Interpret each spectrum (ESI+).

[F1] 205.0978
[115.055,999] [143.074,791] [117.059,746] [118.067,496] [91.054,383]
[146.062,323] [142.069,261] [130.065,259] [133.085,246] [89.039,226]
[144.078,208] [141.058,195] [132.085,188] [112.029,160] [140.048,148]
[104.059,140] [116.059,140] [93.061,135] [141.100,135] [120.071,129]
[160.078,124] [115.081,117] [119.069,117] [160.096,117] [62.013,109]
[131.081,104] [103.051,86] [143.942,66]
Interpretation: Losses from the precursor: C2H5NO2 to 130.065. Low-mass fragments fit 130.065 C9H8N+, 115.055 C9H7+, 91.054 C7H7+, 89.039 C7H5+. Often a marker: 130.065 (indole methylene), 91.054 (benzyl or tropylium); isomers are possible. No confident formula. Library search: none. Retention time: 1.5 min.

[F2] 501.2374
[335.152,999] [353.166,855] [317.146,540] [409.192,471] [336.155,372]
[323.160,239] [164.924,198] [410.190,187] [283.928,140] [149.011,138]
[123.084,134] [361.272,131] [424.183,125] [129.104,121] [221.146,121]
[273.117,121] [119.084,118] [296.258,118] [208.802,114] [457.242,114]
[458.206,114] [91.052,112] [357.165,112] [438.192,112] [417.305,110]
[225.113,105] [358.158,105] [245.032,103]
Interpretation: No confident formula. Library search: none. Retention time: 6.5 min.

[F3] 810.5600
[184.074,999] [C5H15NO4P+] [207.999,200] [C5H7NO6P+] [221.140,177] [184.106,172] [691.651,163]
[726.521,151] [C44H73NO5P+ (CH8O4 lost)] [809.045,132] [283.125,128] [317.245,128] [C21H33O2+] [185.074,125]
[578.529,123] [131.070,121] [C6H11O3+] [158.943,114] [538.934,114] [548.650,114]
[591.036,114] [374.859,112] [753.552,112] [501.700,109] [773.020,109]
[593.174,107] [133.082,105] [626.523,105] [C37H73NO4P+] [725.235,105] [730.131,105]
[576.298,102] [716.621,102] [719.993,102]
Interpretation: Best ion formula, uncertain: C45H81NO9P+. A better scan would help confirm this. Retention time: 7.3 min.

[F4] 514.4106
[181.050,999] [C9H9O4+] [109.065,560] [C7H9O+] [199.062,395] [C9H11O5+] [153.053,325] [182.056,252]
[255.122,238] [C13H19O5+] [363.169,188] [137.058,175] [251.043,137] [283.262,130] [C18H35O2+]
[125.061,113] [C7H9O2+] [182.087,110] [173.159,103] [110.071,100] [181.090,100]
[256.126,93] [363.792,93] [121.103,90] [154.092,90] [256.267,90]
[242.850,85] [124.116,83] [238.119,83] [255.158,83] [C14H23O4+] [295.172,80]
[349.198,80] [154.060,78] [97.061,77]
Interpretation: Best ion formula, uncertain: C29H56NO6+. Retention time: 10.4 min.

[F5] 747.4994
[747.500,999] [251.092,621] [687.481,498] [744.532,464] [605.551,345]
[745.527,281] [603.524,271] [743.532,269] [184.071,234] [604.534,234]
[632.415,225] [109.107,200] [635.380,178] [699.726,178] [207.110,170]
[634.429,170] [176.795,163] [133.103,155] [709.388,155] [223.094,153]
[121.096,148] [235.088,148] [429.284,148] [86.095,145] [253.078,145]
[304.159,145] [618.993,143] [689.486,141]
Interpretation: Losses from the precursor: C2H4O2 to 687.481. Low-mass fragments fit 121.096 C4H13N2O2+, 86.095 C5H12N+. No confident formula. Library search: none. Retention time: 11.1 min.

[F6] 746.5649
[605.550,999] [C39H73O4+] [184.074,752] [C5H15NO4P+] [603.531,456] [604.536,391] [606.553,378]
[216.918,279] [267.268,220] [C18H35O+] [97.100,206] [C7H13+] [607.565,179] [C39H75O4+] [341.305,177] [C21H41O3+]
[151.152,151] [265.243,140] [83.090,130] [226.951,128] [339.292,125]
[650.785,123] [146.987,119] [89.058,115] [341.336,115] [123.117,113] [C9H15+]
[396.789,113] [90.977,110] [165.165,110] [201.017,108] [360.750,108]
[448.825,108] [602.511,108] [185.076,106]
Interpretation: Best ion formula, uncertain: C41H81NO8P+. Class: Glycerophospholipids. Retention time: 13.2 min.

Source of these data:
Organism listed for the study: Homo sapiens
MS platform: maXis
Preparation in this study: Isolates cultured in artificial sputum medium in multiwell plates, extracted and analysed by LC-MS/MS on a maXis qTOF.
Material: culture
Medium: artificial sputum medium
Study: CF Strains ASM Media
Keywords: Cystic Fibrosis, isolates, pathogen
MassIVE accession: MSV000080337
